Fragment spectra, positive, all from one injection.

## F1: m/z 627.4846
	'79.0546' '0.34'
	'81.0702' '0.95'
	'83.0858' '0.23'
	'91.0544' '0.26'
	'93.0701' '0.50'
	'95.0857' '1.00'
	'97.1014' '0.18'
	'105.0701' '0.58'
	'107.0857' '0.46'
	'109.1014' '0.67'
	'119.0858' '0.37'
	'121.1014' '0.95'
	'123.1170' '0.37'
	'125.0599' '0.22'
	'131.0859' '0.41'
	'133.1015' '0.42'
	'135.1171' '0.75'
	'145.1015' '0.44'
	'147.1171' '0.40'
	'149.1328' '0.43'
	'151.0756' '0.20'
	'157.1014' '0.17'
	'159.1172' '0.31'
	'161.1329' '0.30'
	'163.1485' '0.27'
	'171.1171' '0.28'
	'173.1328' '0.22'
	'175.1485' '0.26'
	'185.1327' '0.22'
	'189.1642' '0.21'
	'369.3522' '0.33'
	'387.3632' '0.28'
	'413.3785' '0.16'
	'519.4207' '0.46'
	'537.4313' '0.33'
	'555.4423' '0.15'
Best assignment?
Likely formula C36H66O8 ([M+H]+, ion C36H67O8+). Observed at 8.6 min.
Assigned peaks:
79.0546 C6H7+
81.0702 C6H9+
83.0858 C6H11+
91.0544 C7H7+
93.0701 C7H9+
95.0857 C7H11+
97.1014 C7H13+
105.0701 C8H9+
107.0857 C8H11+
109.1014 C8H13+
119.0858 C9H11+
121.1014 C9H13+
123.1170 C9H15+
125.0599 C7H9O2+
131.0859 C10H11+
135.1171 C10H15+
145.1015 C11H13+
147.1171 C11H15+
149.1328 C11H17+
151.0756 C9H11O2+
157.1014 C12H13+
159.1172 C12H15+
161.1329 C12H17+
163.1485 C12H19+
171.1171 C13H15+
173.1328 C13H17+
175.1485 C13H19+
185.1327 C14H17+
189.1642 C14H21+
387.3632 C27H47O+
537.4313 C36H57O3+ (H10O5 lost)
555.4423 C36H59O4+ (H8O4 lost)

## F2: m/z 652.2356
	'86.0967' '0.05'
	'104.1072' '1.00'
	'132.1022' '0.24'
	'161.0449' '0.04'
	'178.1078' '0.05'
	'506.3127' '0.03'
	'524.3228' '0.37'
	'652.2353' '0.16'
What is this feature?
Small ions: 132.1022 C6H14NO2+, 104.1072 C5H14NO+. Often a marker: 104.1072 (choline); isomers are possible. Observed at 8.6 min.

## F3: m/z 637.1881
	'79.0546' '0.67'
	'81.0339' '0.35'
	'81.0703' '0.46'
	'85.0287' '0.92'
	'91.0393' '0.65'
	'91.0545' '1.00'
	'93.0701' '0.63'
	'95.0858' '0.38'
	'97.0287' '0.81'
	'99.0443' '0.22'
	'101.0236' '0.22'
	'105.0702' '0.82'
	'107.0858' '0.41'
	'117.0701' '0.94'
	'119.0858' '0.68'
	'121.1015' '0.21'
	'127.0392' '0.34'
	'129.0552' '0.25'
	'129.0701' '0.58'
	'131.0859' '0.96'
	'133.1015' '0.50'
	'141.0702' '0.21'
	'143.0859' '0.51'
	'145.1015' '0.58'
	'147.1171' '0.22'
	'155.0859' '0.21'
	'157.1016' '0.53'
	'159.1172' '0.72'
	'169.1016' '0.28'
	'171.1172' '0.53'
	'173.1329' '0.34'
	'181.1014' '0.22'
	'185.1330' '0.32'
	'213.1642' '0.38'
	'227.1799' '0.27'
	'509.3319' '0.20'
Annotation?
Small ions: 173.1329 C13H17+, 171.1172 C13H15+, 169.1016 C13H13+, 159.1172 C12H15+, 157.1016 C12H13+, 155.0859 C12H11+, 147.1171 C11H15+, 145.1015 C11H13+, 143.0859 C11H11+, 141.0702 C11H9+, 131.0859 C10H11+, 129.0701 C10H9+, 129.0552 C6H9O3+, 127.0392 C6H7O3+, 121.1015 C9H13+, 119.0858 C9H11+, 117.0701 C9H9+, 107.0858 C8H11+, 105.0702 C8H9+, 101.0236 C4H5O3+, 99.0443 C5H7O2+, 97.0287 C5H5O2+, 95.0858 C7H11+, 93.0701 C7H9+, 91.0545 C7H7+, 91.0393 C3H7O3+, 85.0287 C4H5O2+, 81.0703 C6H9+, 81.0339 C5H5O+, 79.0546 C6H7+. Often a marker: 91.0545 (benzyl or tropylium); isomers are possible. Observed at 8.7 min.

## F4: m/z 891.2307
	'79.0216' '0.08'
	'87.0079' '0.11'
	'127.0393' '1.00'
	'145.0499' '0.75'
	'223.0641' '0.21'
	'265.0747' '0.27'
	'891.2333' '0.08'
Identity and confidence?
Small ions: 145.0499 C6H9O4+, 127.0393 C6H7O3+, 87.0079 C3H3O3+. Observed at 8.6 min.

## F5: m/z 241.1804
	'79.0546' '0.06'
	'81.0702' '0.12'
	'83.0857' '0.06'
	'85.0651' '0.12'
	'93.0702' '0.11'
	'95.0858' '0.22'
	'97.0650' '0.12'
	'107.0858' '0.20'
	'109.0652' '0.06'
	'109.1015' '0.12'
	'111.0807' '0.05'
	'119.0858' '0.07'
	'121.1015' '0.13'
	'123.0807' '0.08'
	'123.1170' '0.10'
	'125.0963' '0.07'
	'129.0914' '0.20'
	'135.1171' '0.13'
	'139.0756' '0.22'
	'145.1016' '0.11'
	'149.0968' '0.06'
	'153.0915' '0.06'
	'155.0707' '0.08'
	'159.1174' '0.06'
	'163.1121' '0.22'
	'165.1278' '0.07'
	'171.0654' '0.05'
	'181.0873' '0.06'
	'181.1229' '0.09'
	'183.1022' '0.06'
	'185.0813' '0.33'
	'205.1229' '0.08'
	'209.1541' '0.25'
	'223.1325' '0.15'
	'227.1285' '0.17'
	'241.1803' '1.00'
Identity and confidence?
Likely formula C14H24O3 ([M+H]+, ion C14H25O3+). Observed at 8.7 min.
Assigned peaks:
79.0546 C6H7+
81.0702 C6H9+
83.0857 C6H11+
85.0651 C5H9O+
93.0702 C7H9+
95.0858 C7H11+
97.0650 C6H9O+
107.0858 C8H11+
109.0652 C7H9O+
109.1015 C8H13+
111.0807 C7H11O+
119.0858 C9H11+
121.1015 C9H13+
123.0807 C8H11O+
123.1170 C9H15+
125.0963 C8H13O+
129.0914 C7H13O2+
135.1171 C10H15+
139.0756 C8H11O2+
145.1016 C11H13+ (C3H12O3 lost)
153.0915 C9H13O2+ (C5H12O lost)
155.0707 C8H11O3+ (C6H14 lost)
159.1174 C12H15+ (C2H10O3 lost)
163.1121 C11H15O+ (C3H10O2 lost)
165.1278 C11H17O+ (C3H8O2 lost)
181.1229 C11H17O2+ (C3H8O lost)
183.1022 C10H15O3+ (C4H10 lost)
209.1541 C13H21O2+ (CH4O lost)
241.1803 C14H25O3+ (precursor)

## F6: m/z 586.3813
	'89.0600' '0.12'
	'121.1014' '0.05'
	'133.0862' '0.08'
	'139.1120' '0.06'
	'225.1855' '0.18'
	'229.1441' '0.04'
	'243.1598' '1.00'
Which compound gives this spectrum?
Likely formula C27H52O12 ([M+NH4]+, ion C27H56NO12+). Observed at 8.6 min.
Assigned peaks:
89.0600 C4H9O2+
121.1014 C9H13+
139.1120 C9H15O+
225.1855 C14H25O2+
229.1441 C12H21O4+
243.1598 C13H23O4+

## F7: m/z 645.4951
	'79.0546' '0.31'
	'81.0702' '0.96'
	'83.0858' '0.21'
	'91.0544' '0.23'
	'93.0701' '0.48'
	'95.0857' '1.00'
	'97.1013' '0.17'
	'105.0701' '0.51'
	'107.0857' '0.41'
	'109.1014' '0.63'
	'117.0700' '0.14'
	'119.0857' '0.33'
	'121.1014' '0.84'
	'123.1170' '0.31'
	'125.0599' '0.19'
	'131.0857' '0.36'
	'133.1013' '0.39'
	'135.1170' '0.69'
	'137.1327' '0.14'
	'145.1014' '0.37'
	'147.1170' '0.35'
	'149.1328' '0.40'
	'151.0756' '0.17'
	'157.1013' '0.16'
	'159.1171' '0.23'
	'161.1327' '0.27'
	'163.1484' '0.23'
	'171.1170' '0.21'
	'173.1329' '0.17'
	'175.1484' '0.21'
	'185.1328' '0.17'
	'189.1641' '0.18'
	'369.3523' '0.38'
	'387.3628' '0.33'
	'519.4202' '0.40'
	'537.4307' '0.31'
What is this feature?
Best ion formula, uncertain: C36H69O9+. Another ion of the same compound would help confirm this. Observed at 8.6 min.
Assigned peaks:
79.0546 C6H7+
81.0702 C6H9+
83.0858 C6H11+
91.0544 C7H7+
93.0701 C7H9+
95.0857 C7H11+
97.1013 C7H13+
105.0701 C8H9+
107.0857 C8H11+
109.1014 C8H13+
117.0700 C9H9+
119.0857 C9H11+
121.1014 C9H13+
123.1170 C9H15+
125.0599 C7H9O2+
131.0857 C10H11+
135.1170 C10H15+
137.1327 C10H17+
145.1014 C11H13+
147.1170 C11H15+
149.1328 C11H17+
151.0756 C9H11O2+
157.1013 C12H13+
159.1171 C12H15+
161.1327 C12H17+
163.1484 C12H19+
171.1170 C13H15+
173.1329 C13H17+
175.1484 C13H19+
185.1328 C14H17+
189.1641 C14H21+

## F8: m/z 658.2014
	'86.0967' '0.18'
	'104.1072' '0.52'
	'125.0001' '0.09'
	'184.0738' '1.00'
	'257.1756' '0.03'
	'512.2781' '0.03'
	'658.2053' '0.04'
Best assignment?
Small ions: 104.1072 C5H14NO+, 86.0967 C5H12N+. Often a marker: 104.1072 (choline); isomers are possible. Observed at 8.6 min.

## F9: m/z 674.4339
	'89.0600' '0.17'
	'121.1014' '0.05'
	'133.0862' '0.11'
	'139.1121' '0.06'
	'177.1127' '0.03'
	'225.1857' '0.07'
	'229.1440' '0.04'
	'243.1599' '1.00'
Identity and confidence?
Likely formula C31H60O14 ([M+NH4]+, ion C31H64NO14+). Observed at 8.7 min.
Assigned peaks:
89.0600 C4H9O2+
121.1014 C9H13+
139.1121 C9H15O+
225.1857 C14H25O2+
229.1440 C12H21O4+
243.1599 C13H23O4+

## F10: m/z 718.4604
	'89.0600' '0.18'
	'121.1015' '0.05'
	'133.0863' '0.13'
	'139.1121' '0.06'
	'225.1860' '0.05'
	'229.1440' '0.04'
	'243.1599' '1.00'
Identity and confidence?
Likely formula C33H64O15 ([M+NH4]+, ion C33H68NO15+). Observed at 8.7 min.
Assigned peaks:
89.0600 C4H9O2+
121.1015 C9H13+
139.1121 C9H15O+
225.1860 C14H25O2+
229.1440 C12H21O4+
243.1599 C13H23O4+

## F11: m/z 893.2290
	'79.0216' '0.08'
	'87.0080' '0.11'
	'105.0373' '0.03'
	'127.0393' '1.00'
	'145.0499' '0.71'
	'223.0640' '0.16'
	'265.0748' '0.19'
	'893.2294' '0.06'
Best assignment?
Small ions: 145.0499 C6H9O4+, 127.0393 C6H7O3+, 87.0080 C3H3O3+. Observed at 8.6 min.

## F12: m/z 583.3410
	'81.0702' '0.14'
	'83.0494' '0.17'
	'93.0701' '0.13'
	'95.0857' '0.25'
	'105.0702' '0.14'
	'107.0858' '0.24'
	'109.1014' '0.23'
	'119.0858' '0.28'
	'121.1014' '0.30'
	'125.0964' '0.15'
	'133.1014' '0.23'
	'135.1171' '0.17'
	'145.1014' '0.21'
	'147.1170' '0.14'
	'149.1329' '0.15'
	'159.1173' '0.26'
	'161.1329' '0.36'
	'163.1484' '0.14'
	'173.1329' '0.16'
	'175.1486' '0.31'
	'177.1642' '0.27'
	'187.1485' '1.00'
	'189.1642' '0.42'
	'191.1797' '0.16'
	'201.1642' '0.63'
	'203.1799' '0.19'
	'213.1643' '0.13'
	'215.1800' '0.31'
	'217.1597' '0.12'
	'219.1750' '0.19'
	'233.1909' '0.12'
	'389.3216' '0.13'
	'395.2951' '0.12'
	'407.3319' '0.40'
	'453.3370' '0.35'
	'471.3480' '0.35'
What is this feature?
Small ions: 173.1329 C13H17+, 163.1484 C12H19+, 161.1329 C12H17+, 159.1173 C12H15+, 149.1329 C11H17+, 147.1170 C11H15+, 145.1014 C11H13+, 135.1171 C10H15+, 125.0964 C8H13O+, 121.1014 C9H13+, 119.0858 C9H11+, 109.1014 C8H13+, 107.0858 C8H11+, 105.0702 C8H9+, 95.0857 C7H11+, 93.0701 C7H9+, 83.0494 C5H7O+, 81.0702 C6H9+. Candidate ion formulas, none certain: C31H52O8P+ 0.39. Observed at 8.6 min.

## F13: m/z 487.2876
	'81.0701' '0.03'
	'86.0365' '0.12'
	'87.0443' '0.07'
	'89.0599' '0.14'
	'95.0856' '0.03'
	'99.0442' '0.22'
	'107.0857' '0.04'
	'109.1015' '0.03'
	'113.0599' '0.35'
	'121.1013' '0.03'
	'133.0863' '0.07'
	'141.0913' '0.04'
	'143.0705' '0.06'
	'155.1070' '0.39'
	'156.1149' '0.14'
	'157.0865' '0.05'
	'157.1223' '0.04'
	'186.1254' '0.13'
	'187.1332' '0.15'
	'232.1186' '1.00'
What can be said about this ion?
Small ions: 157.0865 C8H13O3+, 155.1070 C9H15O2+, 143.0705 C7H11O3+, 113.0599 C6H9O2+, 99.0442 C5H7O2+, 89.0599 C4H9O2+, 87.0443 C4H7O2+. Observed at 8.6 min.

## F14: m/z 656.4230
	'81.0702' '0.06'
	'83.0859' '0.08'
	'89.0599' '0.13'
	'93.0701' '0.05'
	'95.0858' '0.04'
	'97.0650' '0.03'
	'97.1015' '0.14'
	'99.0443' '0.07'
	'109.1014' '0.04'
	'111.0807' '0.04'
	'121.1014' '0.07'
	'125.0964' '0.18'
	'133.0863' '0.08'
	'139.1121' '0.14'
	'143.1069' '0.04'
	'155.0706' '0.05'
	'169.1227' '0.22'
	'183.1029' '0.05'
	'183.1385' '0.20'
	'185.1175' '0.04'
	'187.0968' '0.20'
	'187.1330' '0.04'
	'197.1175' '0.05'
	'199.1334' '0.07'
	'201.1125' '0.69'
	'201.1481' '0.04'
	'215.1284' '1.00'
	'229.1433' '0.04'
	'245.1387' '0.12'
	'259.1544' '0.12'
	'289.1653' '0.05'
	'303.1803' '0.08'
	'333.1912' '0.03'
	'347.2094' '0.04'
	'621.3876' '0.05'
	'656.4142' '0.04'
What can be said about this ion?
Tentatively CCCCCCCCC(=O)OCCOCCOCCOCCOCCOCCOCCOCCOC(=O)CCCCC(=O)O or a related isomer (C31H58O13, [M+NH4]+). Observed at 8.7 min.
Assigned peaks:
81.0702 C6H9+
83.0859 C6H11+
89.0599 C4H9O2+
93.0701 C7H9+
95.0858 C7H11+
97.1015 C7H13+
99.0443 C5H7O2+
111.0807 C7H11O+
121.1014 C9H13+
125.0964 C8H13O+
139.1121 C9H15O+
143.1069 C8H15O2+
155.0706 C8H11O3+
169.1227 C10H17O2+
183.1385 C11H19O2+
187.0968 C9H15O4+
187.1330 C10H19O3+
197.1175 C11H17O3+
199.1334 C11H19O3+
201.1125 C10H17O4+
201.1481 C11H21O3+
215.1284 C11H19O4+
245.1387 C12H21O5+
259.1544 C13H23O5+
289.1653 C14H25O6+
303.1803 C15H27O6+
621.3876 C31H57O12+ (H2O + NH3 lost)

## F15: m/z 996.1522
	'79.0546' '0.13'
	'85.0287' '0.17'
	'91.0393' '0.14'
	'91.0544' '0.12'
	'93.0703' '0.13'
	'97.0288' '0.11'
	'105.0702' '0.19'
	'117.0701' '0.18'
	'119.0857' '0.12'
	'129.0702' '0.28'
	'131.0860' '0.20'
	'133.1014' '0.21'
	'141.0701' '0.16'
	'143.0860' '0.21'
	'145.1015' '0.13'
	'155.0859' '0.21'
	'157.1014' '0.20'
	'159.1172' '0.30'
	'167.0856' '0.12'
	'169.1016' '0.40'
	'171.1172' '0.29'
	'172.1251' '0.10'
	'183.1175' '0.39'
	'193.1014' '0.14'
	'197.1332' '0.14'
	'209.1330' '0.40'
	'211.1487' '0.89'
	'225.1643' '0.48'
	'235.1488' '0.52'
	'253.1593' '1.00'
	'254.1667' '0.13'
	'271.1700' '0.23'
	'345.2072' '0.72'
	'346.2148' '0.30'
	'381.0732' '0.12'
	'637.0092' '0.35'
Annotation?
Small ions: 171.1172 C13H15+, 169.1016 C13H13+, 159.1172 C12H15+, 157.1014 C12H13+, 155.0859 C12H11+, 145.1015 C11H13+, 143.0860 C11H11+, 141.0701 C11H9+, 131.0860 C10H11+, 129.0702 C10H9+, 119.0857 C9H11+, 117.0701 C9H9+, 105.0702 C8H9+, 97.0288 C5H5O2+, 93.0703 C7H9+, 91.0544 C7H7+, 91.0393 C3H7O3+, 85.0287 C4H5O2+, 79.0546 C6H7+. Observed at 8.7 min.

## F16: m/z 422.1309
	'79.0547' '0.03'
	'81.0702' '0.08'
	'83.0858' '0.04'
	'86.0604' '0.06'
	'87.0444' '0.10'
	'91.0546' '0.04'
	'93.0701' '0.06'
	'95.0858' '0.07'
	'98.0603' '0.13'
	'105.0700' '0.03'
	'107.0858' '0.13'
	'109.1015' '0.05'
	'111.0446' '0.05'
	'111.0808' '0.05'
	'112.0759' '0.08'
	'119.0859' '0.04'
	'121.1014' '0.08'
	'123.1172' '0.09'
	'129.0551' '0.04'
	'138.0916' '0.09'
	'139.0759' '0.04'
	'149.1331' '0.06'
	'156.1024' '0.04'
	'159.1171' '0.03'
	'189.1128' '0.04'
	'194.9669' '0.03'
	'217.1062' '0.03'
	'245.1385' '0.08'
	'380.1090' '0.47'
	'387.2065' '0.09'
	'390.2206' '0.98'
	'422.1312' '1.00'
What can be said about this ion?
Small ions: 149.1331 C11H17+, 138.0916 C8H12NO+, 123.1172 C9H15+, 121.1014 C9H13+, 112.0759 C6H10NO+, 111.0808 C7H11O+, 111.0446 C6H7O2+, 107.0858 C8H11+, 98.0603 C5H8NO+, 95.0858 C7H11+, 93.0701 C7H9+, 87.0444 C4H7O2+, 86.0604 C4H8NO+, 81.0702 C6H9+. Observed at 8.6 min.

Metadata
Source given for the study: environmental samples
Acquired on: Q Exactive
Study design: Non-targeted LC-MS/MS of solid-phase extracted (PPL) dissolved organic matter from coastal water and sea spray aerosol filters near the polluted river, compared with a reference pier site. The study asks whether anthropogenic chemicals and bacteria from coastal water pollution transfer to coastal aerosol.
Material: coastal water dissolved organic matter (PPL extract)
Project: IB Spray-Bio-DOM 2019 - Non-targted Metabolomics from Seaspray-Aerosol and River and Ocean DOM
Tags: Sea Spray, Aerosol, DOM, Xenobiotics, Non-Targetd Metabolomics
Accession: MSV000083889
